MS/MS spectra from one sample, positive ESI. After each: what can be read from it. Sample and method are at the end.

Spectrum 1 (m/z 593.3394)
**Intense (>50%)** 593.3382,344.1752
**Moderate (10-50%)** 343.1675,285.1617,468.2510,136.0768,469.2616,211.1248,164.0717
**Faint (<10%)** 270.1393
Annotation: Tentative composition C33H45N4O6+. This scan alone may not settle the call. Confidence 0.56. It comes off at 311 s.
Assigned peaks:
  m/z 136.0768 C8H10NO+
  m/z 164.0717 C9H10NO2+
  m/z 211.1248 C14H15N2+
  m/z 344.1752 C22H22N3O+
  m/z 469.2616 C28H37O6+ loss of C5H8N4
  m/z 593.3382 precursor

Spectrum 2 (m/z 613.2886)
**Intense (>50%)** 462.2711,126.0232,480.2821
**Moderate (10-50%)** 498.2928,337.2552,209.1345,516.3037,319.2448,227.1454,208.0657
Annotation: [M+NH4]+ of C26H45NO10S2; a weak lead is 3-Sulfocholyltaurine, CC(CCC(=O)NCCS(=O)(=O)O)C1CCC2C3C(O)CC4CC(OS(=O)(=O)O)CCC4(C)C3CC(O)C12C or something close to it. Class: Steroids and steroid derivatives. Confidence 0.52. It comes off at 312 s.
Assigned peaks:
  m/z 126.0232 C2H8NO3S+
  m/z 208.0657 C7H14NO4S+
  m/z 498.2928 C23H48NO6S2+ loss of C3HNO4
Candidates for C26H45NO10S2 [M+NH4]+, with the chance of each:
  3-Sulfocholyltaurine, CC(CCC(=O)NCCS(=O)(=O)O)C1CCC2C3C(O)CC4CC(OS(=O)(=O)O)CCC4(C)C3CC(O)C12C: 0.26
  CC(CCC(=O)NCCS(=O)(=O)O)C1CCC2C3C(OS(=O)(=O)O)CC4CC(O)CCC4(C)C3CC(O)C12C: 0.16
  something else: 0.58

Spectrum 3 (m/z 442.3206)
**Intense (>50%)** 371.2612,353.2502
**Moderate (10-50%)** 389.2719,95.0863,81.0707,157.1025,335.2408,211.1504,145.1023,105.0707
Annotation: Tentative composition C24H44NO6+. This ion alone may not settle the call. Confidence 0.72. It comes off at 312 s.
Assigned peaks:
  m/z 81.0707 C6H9+
  m/z 95.0863 C7H11+
  m/z 105.0707 C8H9+
  m/z 145.1023 C11H13+
  m/z 157.1025 C12H13+
  m/z 211.1504 C16H19+
  m/z 335.2408 C17H35O6+ loss of C7H9N
  m/z 353.2502 C24H33O2+ loss of H11NO4
  m/z 371.2612 C24H35O3+ loss of H9NO3
  m/z 389.2719 C24H37O4+ loss of 2 H2O + NH3

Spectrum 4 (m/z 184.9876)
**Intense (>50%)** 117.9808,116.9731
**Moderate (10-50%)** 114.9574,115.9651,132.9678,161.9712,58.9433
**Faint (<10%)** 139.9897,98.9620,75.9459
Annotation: Reads as inorganic or metal-containing ion. Confidence 0.80. It comes off at 313 s.

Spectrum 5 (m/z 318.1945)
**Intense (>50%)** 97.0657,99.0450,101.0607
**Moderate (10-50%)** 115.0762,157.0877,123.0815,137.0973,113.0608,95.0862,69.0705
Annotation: Tentative composition C15H28NO6+. This scan alone may not settle the call. Confidence 0.76. It comes off at 314 s.
Assigned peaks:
  m/z 69.0705 C5H9+
  m/z 95.0862 C7H11+
  m/z 97.0657 C6H9O+
  m/z 99.0450 C5H7O2+
  m/z 101.0607 C5H9O2+
  m/z 113.0608 C6H9O2+
  m/z 115.0762 C6H11O2+
  m/z 123.0815 C8H11O+ loss of C7H17NO5
  m/z 137.0973 C9H13O+ loss of C6H15NO5
  m/z 157.0877 C8H13O3+ loss of C7H15NO3

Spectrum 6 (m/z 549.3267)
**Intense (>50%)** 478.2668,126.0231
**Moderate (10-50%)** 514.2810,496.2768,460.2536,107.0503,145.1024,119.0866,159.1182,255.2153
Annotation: Tentative composition C26H49N2O8S+. This scan alone may not settle the call. Confidence 0.78. It comes off at 314 s.
Assigned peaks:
  m/z 107.0503 C7H7O+
  m/z 119.0866 C9H11+
  m/z 126.0231 C2H8NO3S+
  m/z 145.1024 C11H13+
  m/z 159.1182 C12H15+
  m/z 255.2153 C16H31S+
  m/z 460.2536 C26H38NO4S+ loss of H11NO4
  m/z 478.2668 C26H40NO5S+ loss of H9NO3
  m/z 496.2768 C26H42NO6S+ loss of 2 H2O + NH3
  m/z 514.2810 C26H44NO7S+ loss of H2O + NH3

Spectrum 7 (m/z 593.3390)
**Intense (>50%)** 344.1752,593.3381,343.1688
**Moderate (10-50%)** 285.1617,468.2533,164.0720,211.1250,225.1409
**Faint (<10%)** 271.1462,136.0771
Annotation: Tentative composition C33H45N4O6+. This scan alone may not settle the call. Confidence 0.61. It comes off at 315 s.
Assigned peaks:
  m/z 136.0771 C8H10NO+
  m/z 164.0720 C9H10NO2+
  m/z 211.1250 C14H15N2+
  m/z 225.1409 C15H17N2+
  m/z 344.1752 C22H22N3O+
  m/z 593.3381 precursor

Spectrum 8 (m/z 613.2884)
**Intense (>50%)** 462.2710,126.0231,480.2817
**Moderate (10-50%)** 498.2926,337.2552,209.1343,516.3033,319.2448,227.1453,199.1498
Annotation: [M+NH4]+ of C26H45NO10S2; a weak lead is 3-Sulfocholyltaurine, CC(CCC(=O)NCCS(=O)(=O)O)C1CCC2C3C(O)CC4CC(OS(=O)(=O)O)CCC4(C)C3CC(O)C12C or something close to it. Confidence 0.52. It comes off at 315 s.
Assigned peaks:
  m/z 126.0231 C2H8NO3S+
  m/z 498.2926 C23H48NO6S2+ loss of C3HNO4
Candidates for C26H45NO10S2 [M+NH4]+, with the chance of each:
  3-Sulfocholyltaurine, CC(CCC(=O)NCCS(=O)(=O)O)C1CCC2C3C(O)CC4CC(OS(=O)(=O)O)CCC4(C)C3CC(O)C12C: 0.26
  CC(CCC(=O)NCCS(=O)(=O)O)C1CCC2C3C(OS(=O)(=O)O)CC4CC(O)CCC4(C)C3CC(O)C12C: 0.16
  something else: 0.58

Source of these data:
Organism or sample type: Mus musculus
Mass spectrometer: Q Exactive
Data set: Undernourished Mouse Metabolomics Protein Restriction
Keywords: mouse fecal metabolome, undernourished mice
